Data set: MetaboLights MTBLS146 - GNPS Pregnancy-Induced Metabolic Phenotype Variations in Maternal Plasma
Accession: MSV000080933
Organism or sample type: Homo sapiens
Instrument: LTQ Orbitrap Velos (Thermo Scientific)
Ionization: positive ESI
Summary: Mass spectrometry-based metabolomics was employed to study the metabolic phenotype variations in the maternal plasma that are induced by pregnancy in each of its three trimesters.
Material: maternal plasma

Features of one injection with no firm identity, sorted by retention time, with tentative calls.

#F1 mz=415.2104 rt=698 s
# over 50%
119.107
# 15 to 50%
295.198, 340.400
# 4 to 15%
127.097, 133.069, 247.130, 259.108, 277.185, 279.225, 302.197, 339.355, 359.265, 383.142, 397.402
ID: Ion formula probably C24H31O6+. A better scan would help confirm this. Much of the strong signal is not assigned to this ion.

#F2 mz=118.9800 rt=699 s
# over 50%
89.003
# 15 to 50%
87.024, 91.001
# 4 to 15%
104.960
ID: Likely inorganic or metal-containing ion. A better scan would help confirm this. Estimated probability 0.78.

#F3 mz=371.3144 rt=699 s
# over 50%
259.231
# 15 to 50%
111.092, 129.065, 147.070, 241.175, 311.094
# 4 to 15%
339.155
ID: Ion formula probably C22H43O4+. A better scan would help confirm this. Much of the strong signal is not assigned to this ion.

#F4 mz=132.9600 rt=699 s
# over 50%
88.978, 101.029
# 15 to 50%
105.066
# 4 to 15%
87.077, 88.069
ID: Likely inorganic or metal-containing ion. A better scan would help confirm this. Estimated probability 0.78.

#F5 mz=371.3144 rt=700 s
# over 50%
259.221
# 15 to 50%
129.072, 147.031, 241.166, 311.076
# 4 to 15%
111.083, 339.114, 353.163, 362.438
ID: Ion formula probably C22H43O4+. A better scan would help confirm this. Much of the strong signal is not assigned to this ion.

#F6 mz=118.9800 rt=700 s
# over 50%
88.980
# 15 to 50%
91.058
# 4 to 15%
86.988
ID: Likely inorganic or metal-containing ion. A better scan would help confirm this. Estimated probability 0.78.

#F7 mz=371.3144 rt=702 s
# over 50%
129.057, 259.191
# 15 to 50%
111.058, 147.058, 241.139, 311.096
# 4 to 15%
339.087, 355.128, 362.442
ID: Ion formula probably C22H43O4+. Much of the strong signal is not assigned to this ion.

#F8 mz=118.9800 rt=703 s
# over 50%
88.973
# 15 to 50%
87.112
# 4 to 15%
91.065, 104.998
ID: Likely inorganic or metal-containing ion. A better scan would help confirm this. Estimated probability 0.78.
